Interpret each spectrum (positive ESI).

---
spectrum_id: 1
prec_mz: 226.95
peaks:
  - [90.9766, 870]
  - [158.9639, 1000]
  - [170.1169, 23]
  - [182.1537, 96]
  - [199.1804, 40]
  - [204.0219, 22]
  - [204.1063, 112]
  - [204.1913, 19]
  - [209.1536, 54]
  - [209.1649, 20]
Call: Likely inorganic or metal-containing ion. A better scan would help confirm this. (p = 0.78). tR 68 s.

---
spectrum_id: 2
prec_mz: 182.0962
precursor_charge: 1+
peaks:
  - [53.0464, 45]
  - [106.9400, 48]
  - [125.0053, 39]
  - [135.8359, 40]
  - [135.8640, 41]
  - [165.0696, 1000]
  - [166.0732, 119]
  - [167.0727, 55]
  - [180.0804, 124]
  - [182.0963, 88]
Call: Not annotated. tR 673 s.

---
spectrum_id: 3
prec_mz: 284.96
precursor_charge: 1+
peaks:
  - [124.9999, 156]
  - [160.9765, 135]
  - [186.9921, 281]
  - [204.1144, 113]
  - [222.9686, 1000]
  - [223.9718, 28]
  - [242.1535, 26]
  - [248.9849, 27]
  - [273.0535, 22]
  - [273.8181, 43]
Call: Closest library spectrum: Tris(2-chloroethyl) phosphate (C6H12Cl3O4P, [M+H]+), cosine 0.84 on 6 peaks; too weak to name it. tR 1448 s.

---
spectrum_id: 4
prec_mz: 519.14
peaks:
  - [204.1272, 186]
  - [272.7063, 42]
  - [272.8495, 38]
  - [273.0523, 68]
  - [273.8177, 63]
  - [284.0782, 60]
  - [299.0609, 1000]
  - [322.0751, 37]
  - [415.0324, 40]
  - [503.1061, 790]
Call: Likely siloxane background ion. (p = 0.95). tR 1898 s.

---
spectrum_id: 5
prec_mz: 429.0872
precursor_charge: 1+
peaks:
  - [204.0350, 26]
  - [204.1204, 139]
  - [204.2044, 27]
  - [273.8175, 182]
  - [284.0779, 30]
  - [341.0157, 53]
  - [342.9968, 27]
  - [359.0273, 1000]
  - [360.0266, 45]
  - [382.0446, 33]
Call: Likely siloxane background ion. (p = 0.95). tR 2014 s.

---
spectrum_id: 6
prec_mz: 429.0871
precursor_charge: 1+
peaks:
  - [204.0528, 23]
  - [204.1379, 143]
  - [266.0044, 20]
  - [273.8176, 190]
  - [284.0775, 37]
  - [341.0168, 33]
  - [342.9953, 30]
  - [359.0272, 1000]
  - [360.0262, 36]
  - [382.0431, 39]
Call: Likely siloxane background ion. (p = 0.95). tR 2182 s.

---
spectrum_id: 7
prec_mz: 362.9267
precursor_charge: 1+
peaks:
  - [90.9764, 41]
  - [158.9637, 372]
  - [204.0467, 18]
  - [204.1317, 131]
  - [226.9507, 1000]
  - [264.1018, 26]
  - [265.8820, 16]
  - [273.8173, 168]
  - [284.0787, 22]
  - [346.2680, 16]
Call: Likely inorganic or metal-containing ion. (p = 0.80). tR 2275 s.

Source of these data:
Organism listed for the study: Bacteria
Instrument: LTQ Orbitrap
Preparation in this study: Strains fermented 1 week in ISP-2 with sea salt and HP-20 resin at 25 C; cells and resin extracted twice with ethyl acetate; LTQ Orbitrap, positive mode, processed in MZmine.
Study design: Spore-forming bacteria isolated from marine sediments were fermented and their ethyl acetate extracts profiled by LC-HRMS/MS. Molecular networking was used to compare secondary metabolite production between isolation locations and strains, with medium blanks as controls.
Strain: isolate KP076
Method: LTQ Orbitrap positive mode
Medium: ISP-2 broth with sea salt
Material: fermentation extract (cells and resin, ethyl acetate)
Dataset: Using molecular networking for microbial secondary metabolite bioprocessing
Keywords: Actinomycetes, Bacillus
Accession: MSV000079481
